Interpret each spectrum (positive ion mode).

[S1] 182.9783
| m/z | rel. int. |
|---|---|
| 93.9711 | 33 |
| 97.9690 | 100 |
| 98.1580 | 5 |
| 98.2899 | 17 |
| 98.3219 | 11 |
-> Likely inorganic or metal-containing ion. A better scan would help confirm this. tR 87 s.

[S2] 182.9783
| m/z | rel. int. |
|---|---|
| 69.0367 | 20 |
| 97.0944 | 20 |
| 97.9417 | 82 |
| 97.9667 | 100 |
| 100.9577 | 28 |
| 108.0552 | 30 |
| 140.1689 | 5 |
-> Likely inorganic or metal-containing ion. A better scan would help confirm this. tR 595 s.

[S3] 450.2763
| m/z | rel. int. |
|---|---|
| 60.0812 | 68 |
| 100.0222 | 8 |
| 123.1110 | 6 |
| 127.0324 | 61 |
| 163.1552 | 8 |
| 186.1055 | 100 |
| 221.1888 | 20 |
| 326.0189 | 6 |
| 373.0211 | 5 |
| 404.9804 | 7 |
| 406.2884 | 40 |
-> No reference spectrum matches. Formula: undetermined. Neutral losses: CO2 to 406.2884. By mass alone: 163.1552 C6H19N4O+, 60.0812 C3H10N+. tR 816 s.

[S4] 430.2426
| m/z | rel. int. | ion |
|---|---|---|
| 57.0704 | 11 | C4H9+ |
| 67.0534 | 13 | C5H7+ |
| 81.0689 | 53 | C6H9+ |
| 84.0804 | 11 | C5H10N+ tetrahydropyridinium (piperidine type) |
| 102.0147 | 9 |  |
| 102.0902 | 6 | C5H12NO+ |
| 115.0390 | 20 | C5H7O3+ |
| 123.1151 | 36 | C9H15+ |
| 159.0645 | 38 | C7H11O4+ |
| 176.0880 | 19 |  |
| 216.1218 | 100 | C10H18NO4+ |
| 242.1370 | 15 | C12H20NO4+ |
-> Likely COC(=O)CCC(=O)OCCN1C(C)(C)CC(OC(=O)CCC(=O)OC)CC1(C)C (C21H35NO8, [M+H]+). tR 796 s.
Structure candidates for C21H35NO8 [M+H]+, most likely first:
- COC(=O)CCC(=O)OCCN1C(C)(C)CC(OC(=O)CCC(=O)OC)CC1(C)C, p=76%
- other, p=24%

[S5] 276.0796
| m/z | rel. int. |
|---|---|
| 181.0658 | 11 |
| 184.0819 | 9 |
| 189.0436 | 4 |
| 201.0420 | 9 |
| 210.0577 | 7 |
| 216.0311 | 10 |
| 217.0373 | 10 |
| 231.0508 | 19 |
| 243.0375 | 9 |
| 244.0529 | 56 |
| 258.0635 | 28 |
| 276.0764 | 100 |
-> The ion is C13H14N3O2S+. A better scan would help confirm this. tR 918 s.

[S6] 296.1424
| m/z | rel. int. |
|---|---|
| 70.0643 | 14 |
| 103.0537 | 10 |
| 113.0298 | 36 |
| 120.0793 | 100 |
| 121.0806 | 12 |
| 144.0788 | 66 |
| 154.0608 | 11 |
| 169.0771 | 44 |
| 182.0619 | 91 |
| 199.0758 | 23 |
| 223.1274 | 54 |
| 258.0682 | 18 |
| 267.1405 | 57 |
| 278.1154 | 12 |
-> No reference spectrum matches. Formula candidates: C14H22N3O2S+ (85% of fragment height). By mass alone: 70.0643 C4H8N+. tR 994 s.

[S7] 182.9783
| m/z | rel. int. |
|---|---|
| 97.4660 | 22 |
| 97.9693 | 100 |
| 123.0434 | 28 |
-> Likely inorganic or metal-containing ion. A better scan would help confirm this. tR 99 s.

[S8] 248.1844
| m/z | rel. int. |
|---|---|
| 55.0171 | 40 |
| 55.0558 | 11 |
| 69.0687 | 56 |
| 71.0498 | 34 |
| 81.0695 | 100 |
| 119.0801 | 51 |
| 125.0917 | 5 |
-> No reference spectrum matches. Formula: undetermined. By mass alone: 69.0687 C5H9+, 55.0558 C4H7+. tR 765 s.

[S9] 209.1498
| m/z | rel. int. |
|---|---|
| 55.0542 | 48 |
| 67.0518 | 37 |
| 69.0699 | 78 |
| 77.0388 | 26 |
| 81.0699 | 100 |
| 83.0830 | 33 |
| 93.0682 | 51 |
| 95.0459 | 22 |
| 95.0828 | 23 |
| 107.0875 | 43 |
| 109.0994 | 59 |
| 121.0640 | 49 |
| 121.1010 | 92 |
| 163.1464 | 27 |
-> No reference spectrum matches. Formula: undetermined. By mass alone: 69.0699 C5H9+, 55.0542 C4H7+. tR 1082 s.

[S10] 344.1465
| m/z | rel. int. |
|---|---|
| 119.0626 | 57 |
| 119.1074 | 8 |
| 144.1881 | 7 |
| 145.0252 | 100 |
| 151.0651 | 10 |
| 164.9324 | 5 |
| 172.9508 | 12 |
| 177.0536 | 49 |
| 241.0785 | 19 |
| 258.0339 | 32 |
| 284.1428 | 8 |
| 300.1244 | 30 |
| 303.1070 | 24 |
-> Ion formula probably C19H22NO5+. A better scan would help confirm this. Much of the strong signal is not assigned to this ion. tR 970 s.

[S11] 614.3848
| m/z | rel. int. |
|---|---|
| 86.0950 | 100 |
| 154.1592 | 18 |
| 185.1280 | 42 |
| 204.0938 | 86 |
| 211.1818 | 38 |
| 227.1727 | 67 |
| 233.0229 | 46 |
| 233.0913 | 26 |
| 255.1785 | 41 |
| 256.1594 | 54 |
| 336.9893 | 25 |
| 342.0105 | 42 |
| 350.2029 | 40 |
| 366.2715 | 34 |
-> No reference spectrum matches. Formula: undetermined. By mass alone: 154.1592 C10H20N+, 86.0950 C5H12N+. tR 1022 s.

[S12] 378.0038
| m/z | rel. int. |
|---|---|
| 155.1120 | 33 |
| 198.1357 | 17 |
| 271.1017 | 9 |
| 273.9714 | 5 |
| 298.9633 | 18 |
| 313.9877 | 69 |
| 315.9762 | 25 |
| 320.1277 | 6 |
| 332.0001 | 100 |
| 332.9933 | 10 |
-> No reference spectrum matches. Formula: undetermined. Neutral losses: CH2O2 to 332.0001, CH2O2 + H2O to 313.9877. tR 953 s.

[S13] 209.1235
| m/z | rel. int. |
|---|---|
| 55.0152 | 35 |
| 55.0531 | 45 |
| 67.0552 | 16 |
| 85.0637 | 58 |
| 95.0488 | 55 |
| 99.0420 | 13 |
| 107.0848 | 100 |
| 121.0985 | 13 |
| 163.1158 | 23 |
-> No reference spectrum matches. Formula: undetermined. Neutral losses: CH2O2 to 163.1158. By mass alone: 55.0531 C4H7+. tR 1070 s.

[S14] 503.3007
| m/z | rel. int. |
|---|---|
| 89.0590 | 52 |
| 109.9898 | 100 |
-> Ion formula probably C22H47O12+. A better scan would help confirm this. Much of the strong signal is not assigned to this ion. tR 724 s.

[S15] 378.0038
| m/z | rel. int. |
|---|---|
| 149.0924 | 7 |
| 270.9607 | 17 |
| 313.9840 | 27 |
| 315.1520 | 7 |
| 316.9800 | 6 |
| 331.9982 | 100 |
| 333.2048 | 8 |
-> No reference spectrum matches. Formula: undetermined. Neutral losses: CH2O2 to 331.9982, CH2O2 + H2O to 313.9840. tR 1053 s.

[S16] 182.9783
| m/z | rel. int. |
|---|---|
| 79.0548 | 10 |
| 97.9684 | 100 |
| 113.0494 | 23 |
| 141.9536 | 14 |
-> Likely inorganic or metal-containing ion. A better scan would help confirm this. tR 726 s.

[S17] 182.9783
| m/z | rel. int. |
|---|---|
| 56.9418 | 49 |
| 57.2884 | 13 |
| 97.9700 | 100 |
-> Likely inorganic or metal-containing ion. A better scan would help confirm this. tR 493 s.

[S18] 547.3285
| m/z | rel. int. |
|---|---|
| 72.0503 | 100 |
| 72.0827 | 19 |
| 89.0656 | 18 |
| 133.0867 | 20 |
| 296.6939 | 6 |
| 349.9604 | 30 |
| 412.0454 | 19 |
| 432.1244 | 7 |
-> Ion formula probably C24H51O13+. A better scan would help confirm this. Much of the strong signal is not assigned to this ion. tR 754 s.

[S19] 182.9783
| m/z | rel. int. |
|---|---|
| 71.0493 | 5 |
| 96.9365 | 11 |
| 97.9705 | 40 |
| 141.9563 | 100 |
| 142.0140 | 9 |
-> Likely inorganic or metal-containing ion. A better scan would help confirm this. tR 443 s.

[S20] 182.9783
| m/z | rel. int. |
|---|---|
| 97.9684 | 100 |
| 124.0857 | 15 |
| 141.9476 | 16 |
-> Likely inorganic or metal-containing ion. A better scan would help confirm this. tR 692 s.

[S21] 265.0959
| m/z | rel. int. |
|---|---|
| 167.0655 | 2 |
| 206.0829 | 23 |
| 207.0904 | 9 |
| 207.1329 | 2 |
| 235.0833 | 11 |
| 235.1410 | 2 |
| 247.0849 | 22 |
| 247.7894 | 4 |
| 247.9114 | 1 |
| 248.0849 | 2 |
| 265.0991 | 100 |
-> Probably not a sample metabolite as such: calcium adduct ion, CaC13H21OS+. tR 841 s.

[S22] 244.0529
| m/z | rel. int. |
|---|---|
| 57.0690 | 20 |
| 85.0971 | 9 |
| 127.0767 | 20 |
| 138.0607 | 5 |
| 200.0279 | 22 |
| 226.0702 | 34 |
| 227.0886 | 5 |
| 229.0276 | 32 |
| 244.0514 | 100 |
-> Ion formula probably C12H10N3OS+. May be an in-source fragment. tR 840 s.

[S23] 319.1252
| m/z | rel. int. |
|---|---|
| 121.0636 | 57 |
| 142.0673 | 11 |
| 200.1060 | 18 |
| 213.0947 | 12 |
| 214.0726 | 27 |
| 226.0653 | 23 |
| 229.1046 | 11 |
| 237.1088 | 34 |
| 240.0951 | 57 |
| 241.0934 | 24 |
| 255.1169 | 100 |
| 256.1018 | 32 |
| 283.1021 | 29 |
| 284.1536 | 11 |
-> Ion formula probably C16H19N2O5+. A better scan would help confirm this. Much of the strong signal is not assigned to this ion. tR 830 s.

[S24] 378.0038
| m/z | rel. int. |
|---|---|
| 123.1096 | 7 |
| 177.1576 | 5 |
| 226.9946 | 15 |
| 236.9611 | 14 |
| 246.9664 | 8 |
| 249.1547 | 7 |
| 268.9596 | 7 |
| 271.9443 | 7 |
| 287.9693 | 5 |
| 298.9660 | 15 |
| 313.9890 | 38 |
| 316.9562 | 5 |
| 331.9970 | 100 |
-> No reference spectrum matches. Formula: undetermined. Neutral losses: CH2O2 to 331.9970, CH2O2 + H2O to 313.9890. tR 1015 s.

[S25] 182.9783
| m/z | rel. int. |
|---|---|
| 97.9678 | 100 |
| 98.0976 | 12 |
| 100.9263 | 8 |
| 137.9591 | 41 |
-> Likely inorganic or metal-containing ion. tR 11 s.

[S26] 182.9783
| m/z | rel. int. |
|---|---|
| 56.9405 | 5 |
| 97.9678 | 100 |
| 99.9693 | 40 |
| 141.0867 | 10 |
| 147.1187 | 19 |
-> Likely inorganic or metal-containing ion. A better scan would help confirm this. tR 360 s.

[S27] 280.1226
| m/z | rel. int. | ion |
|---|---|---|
| 164.0026 | 5 |  |
| 196.0652 | 100 | C7H10N5S+ (C5H8O lost) |
| 219.0806 | 11 |  |
| 245.0851 | 10 | C12H13N4S+ (H2O + NH3 lost) |
| 262.1033 | 6 |  |
-> Ion C12H18N5OS+, likely [M+H]+ of C12H17N5OS; structure open. A better scan would help confirm this. tR 907 s.
Structure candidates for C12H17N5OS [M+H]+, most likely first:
- CSc1nc(NCC=C(C)CO)c2c(ncn2C)n1, p=15%
- CSc1nc(NCC=C(C)CO)c2ncn(C)c2n1 (in silico), p=5%
- CSc1nc(N(C)CC=C(C)CO)c2[nH]cnc2n1 (in silico), p=4%
- other, p=76%

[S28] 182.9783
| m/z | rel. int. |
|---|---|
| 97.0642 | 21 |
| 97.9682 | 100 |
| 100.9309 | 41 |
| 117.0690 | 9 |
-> Likely inorganic or metal-containing ion. A better scan would help confirm this. tR 527 s.

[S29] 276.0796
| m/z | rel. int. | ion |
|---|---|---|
| 142.0500 | 5 |  |
| 161.0231 | 5 |  |
| 181.0631 | 5 |  |
| 198.0618 | 6 |  |
| 210.0601 | 9 | C10H12NO2S+ (C3H2N2 lost) |
| 213.0973 | 9 |  |
| 216.0337 | 10 |  |
| 228.0786 | 25 |  |
| 229.0310 | 20 |  |
| 231.0629 | 19 |  |
| 243.0412 | 8 |  |
| 244.0542 | 100 | C12H10N3OS+ (CH4O lost) |
| 258.0602 | 22 |  |
| 276.0789 | 73 | C13H14N3O2S+ (precursor) |
-> Likely Collismycin A, COc1cc(-c2ccccn2)nc(C=NO)c1SC (C13H13N3O2S, [M+H]+). Likely class: Pyridines and derivatives. tR 869 s.
Structure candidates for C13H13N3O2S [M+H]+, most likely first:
- Collismycin A, COc1cc(-c2ccccn2)nc(C=NO)c1SC, p=83%
- other, p=17%

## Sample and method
Species: Streptomyces sp.
MS platform: 6530A Q-TOF LC/MS
This injection: latitude and longitude as deposited: 26.59 N, 102.03 W
Dataset: Mexican Actinobacterial Isolates
Keywords: Streptomyces, Nocardia, Natural products
